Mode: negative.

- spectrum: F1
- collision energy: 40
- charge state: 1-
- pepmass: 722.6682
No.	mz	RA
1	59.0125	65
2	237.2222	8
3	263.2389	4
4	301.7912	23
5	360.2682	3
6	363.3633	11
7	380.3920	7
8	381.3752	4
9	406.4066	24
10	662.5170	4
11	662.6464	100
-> Composition C45H88NO5-; not identified further. Retention time: 540 s.

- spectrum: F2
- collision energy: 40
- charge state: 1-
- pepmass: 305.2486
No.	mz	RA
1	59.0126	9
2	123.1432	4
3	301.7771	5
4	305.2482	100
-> Ion formula probably C20H33O2-. A better scan would help confirm this. Retention time: 541 s.

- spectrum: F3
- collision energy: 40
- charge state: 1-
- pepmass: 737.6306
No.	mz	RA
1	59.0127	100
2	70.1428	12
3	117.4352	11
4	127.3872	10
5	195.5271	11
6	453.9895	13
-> Ion formula probably C45H85O7-. A better scan would help confirm this. Retention time: 548 s.

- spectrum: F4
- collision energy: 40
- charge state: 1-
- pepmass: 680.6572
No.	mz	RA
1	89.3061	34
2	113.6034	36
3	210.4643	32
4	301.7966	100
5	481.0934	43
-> Ion formula probably C43H86NO4-. A better scan would help confirm this. Much of the strong signal is not assigned to this ion. Retention time: 554 s.

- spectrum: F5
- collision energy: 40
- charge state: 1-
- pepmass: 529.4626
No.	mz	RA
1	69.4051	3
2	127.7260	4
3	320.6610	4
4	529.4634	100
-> Ion formula probably C35H61O3-. A better scan would help confirm this. Retention time: 570 s.

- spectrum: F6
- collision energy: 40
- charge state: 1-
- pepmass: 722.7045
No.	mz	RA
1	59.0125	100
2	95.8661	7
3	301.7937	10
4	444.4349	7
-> Ion formula probably C46H92NO4-. Retention time: 584 s.

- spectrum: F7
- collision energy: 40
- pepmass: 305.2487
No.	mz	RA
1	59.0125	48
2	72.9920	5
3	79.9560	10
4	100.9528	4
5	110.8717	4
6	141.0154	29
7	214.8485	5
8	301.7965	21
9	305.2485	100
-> Ion formula probably C20H33O2-. A better scan would help confirm this. Retention time: 620 s.

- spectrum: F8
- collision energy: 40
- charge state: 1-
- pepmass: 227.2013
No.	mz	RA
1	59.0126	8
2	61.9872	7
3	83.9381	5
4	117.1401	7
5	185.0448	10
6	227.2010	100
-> Ion formula probably C14H27O2-. A better scan would help confirm this. Retention time: 625 s.

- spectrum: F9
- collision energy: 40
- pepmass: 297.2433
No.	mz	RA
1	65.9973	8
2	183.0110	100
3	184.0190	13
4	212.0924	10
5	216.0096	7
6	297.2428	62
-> Composition C18H33O3-; not identified further. A better scan would help confirm this. The spectrum may be mixed. Retention time: 665 s.

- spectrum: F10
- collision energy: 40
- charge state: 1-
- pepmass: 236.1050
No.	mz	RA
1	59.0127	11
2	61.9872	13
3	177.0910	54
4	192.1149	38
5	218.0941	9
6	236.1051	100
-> Neutral losses: H2O to 218.0941, CO2 to 192.1149. Retention time: 673 s.

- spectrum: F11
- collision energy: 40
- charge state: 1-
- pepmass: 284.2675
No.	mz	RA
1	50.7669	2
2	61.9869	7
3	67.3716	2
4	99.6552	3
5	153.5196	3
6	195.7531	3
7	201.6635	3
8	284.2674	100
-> Ion formula probably C18H35O2-. The selected precursor is its M+1 isotope peak. Retention time: 676 s.

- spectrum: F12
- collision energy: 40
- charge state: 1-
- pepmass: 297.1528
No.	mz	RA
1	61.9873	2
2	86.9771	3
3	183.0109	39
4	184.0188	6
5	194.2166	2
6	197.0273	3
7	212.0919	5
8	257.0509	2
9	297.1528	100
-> Reads as metal adduct ion. Retention time: 678 s.

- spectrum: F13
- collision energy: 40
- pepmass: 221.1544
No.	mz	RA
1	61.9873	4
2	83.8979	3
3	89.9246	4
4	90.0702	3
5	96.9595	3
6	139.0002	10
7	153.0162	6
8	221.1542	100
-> Ion formula probably C14H21O2-. Possibly formed in the source. Retention time: 691 s.

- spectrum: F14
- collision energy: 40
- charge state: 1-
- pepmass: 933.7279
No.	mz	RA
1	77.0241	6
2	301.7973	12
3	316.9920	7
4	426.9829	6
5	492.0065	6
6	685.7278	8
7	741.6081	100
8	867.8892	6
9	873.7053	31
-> Neutral losses: C2H4O2 to 873.7053. Retention time: 696 s.

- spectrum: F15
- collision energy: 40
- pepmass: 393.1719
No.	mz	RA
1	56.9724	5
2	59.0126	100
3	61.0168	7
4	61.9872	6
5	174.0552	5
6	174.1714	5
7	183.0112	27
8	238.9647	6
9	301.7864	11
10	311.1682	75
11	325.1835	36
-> Ion formula probably C19H30NaO5S-. Another ion of the same compound would help confirm this. The spectrum may be mixed. Retention time: 703 s.
Fragment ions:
m/z 183.0112 C8H7O3S-
m/z 311.1682 C17H27O3S- (loss of C2H3NaO2)
m/z 325.1835 C18H29O3S- (loss of CHNaO2)

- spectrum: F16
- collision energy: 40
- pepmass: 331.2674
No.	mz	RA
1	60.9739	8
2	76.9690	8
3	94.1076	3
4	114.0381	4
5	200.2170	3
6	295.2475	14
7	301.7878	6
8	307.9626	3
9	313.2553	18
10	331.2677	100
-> Ion formula probably C19H39O2S-. A better scan would help confirm this. Retention time: 723 s.

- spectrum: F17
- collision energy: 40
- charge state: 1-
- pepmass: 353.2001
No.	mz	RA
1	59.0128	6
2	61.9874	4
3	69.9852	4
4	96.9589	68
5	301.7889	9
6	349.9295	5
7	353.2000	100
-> Ion formula probably C16H33O6S-. A better scan would help confirm this. Retention time: 737 s.

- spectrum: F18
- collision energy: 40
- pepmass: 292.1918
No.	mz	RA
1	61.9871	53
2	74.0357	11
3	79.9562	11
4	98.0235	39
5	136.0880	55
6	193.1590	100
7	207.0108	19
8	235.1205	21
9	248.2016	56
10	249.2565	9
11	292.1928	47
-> Neutral losses: CO2 to 248.2016. Retention time: 745 s.

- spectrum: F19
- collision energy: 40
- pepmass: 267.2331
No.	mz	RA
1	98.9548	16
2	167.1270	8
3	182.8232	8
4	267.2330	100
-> Ion formula probably C17H31O2-. Retention time: 760 s.

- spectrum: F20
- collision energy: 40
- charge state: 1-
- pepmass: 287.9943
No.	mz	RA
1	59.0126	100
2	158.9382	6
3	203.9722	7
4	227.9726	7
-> Ranked ion formulas (unconfirmed): C8H6N3O7S- (score 0.08, explains 70%). Retention time: 760 s.

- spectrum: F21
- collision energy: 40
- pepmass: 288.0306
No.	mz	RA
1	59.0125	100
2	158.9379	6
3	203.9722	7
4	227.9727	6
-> Ranked ion formulas (unconfirmed): C9H10N3O6S- (score 0.25, explains 71%). The spectrum may be mixed. Retention time: 761 s.

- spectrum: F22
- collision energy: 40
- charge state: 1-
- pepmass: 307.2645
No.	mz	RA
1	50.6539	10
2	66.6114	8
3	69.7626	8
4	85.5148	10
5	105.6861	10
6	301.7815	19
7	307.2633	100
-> Ion formula probably C20H35O2-. A better scan would help confirm this. Retention time: 767 s.

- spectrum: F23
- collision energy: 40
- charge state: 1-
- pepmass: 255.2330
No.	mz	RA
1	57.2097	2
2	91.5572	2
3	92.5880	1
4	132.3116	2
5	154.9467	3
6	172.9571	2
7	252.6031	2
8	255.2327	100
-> Likely formula C16H32O2 ([M-H]-, ion C16H31O2-). Retention time: 840 s.

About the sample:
Organism: Homo sapiens; Rickettsia parkeri
Mass spectrometer: Thermo Q Exactive HF hybrid Orbitrap
Preparation in this study: Cells washed in PBS, scraped, extracted in ice-cold methanol with internal lipid standards; HILIC metabolomics and lipidomics on Q Exactive HF, positive and negative mode separately, full MS-ddMS2.
Treatment: Rickettsia parkeri infection
Material: A549 cells
Time: 4 days
Strain: A549
Data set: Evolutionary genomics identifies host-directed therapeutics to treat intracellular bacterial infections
